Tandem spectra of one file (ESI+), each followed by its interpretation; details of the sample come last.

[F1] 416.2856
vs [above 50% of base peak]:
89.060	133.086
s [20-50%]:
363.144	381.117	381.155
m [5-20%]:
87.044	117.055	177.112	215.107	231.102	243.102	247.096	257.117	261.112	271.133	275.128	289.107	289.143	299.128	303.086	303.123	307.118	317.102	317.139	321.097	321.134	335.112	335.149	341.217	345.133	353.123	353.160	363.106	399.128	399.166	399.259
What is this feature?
Likely formula C18H38O9 ([M+NH4]+, ion C18H42NO9+). Retention 4.3 min.

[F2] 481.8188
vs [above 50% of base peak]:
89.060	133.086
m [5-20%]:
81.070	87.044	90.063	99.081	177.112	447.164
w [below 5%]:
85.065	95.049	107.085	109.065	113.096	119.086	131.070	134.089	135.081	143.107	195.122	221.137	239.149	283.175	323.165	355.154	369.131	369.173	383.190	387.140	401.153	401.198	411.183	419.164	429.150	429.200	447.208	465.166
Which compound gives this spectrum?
Fragments with one fitting formula: 133.086 C6H13O3+, 99.081 C6H11O+, 89.060 C4H9O2+, 87.044 C4H7O2+, 81.070 C6H9+. Commonly read as 133.086 (polyethylene glycol unit), 89.060 (polyethylene glycol unit), though other structures fit. Retention 6.0 min.

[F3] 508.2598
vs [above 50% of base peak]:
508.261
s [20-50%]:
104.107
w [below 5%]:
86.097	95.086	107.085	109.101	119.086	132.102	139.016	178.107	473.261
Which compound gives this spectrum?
Candidate ion formulas, none certain: C19H42NO14+ (score 0.57, explains 89%). Fragments with one fitting formula: 132.102 C6H14NO2+, 104.107 C5H14NO+. Commonly read as 104.107 (choline), though other structures fit. Retention 9.1 min.

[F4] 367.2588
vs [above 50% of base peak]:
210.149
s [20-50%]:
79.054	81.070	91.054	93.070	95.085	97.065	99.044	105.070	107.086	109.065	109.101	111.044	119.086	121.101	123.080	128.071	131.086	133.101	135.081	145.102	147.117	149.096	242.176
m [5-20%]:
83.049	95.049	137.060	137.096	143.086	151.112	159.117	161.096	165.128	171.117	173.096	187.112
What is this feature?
Candidate ion formulas, none certain: C20H35N2O4+ (score 0.68, explains 100%). If C20H35N2O4+: fragments: 242.176 C13H24NO3+, 210.149 C12H20NO2+, 187.112 C13H15O+, 173.096 C12H13O+, 171.117 C13H15+, 165.128 C11H17O+, 161.096 C11H13O+, 159.117 C12H15+, 151.112 C10H15O+, 149.096 C10H13O+, 147.117 C11H15+, 145.102 C11H13+, 143.086 C11H11+, 137.096 C9H13O+, 137.060 C8H9O2+, 135.081 C9H11O+, 133.101 C10H13+, 131.086 C10H11+, 128.071 C6H10NO2+, 123.080 C8H11O+, 121.101 C9H13+, 119.086 C9H11+, 111.044 C6H7O2+, 109.101 C8H13+, 109.065 C7H9O+, 107.086 C8H11+, 105.070 C8H9+, 99.044 C5H7O2+, 97.065 C6H9O+, 95.085 C7H11+, 95.049 C6H7O+, 93.070 C7H9+, 91.054 C7H7+, 83.049 C5H7O+, 81.070 C6H9+, 79.054 C6H7+. Retention 9.8 min.

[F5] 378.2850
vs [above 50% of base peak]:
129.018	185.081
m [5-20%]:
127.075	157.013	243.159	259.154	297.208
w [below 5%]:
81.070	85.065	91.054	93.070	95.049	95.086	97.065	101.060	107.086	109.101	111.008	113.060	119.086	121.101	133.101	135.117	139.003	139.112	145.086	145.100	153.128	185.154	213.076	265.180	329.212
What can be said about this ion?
Likely formula C19H36O6 ([M+NH4]+, ion C19H40NO6+). Retention 10.5 min.
Fragment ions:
- 185.081 C9H13O4+
- 153.128 C10H17O+
- 129.018 C5H5O4+
- 127.075 C7H11O2+
- 113.060 C6H9O2+
- 111.008 C5H3O3+

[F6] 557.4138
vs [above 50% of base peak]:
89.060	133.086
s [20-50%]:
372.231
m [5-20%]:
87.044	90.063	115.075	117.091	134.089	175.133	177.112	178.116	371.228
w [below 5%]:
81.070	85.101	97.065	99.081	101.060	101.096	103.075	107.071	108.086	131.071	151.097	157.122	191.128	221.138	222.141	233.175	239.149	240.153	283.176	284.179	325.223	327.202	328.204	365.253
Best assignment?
Fragments with one fitting formula: 133.086 C6H13O3+, 117.091 C6H13O2+, 115.075 C6H11O2+, 89.060 C4H9O2+, 87.044 C4H7O2+. Commonly read as 133.086 (polyethylene glycol unit), 89.060 (polyethylene glycol unit), though other structures fit. Retention 10.5 min.

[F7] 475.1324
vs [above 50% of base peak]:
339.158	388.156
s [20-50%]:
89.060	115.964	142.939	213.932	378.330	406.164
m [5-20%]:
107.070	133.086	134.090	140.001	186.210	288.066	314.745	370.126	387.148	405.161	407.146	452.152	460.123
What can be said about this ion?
Fragments with one fitting formula: 133.086 C6H13O3+, 107.070 C4H11O3+, 89.060 C4H9O2+. Commonly read as 89.060 (polyethylene glycol unit), though other structures fit. Retention 13.0 min.

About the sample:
Source given for the study: Ocean Environmental Samples
Instrument: Q Exactive
Method: Q Exactive
Title: 220420 CCEP2107Colimitation EnvMetabOrbi
Keywords: Ocean
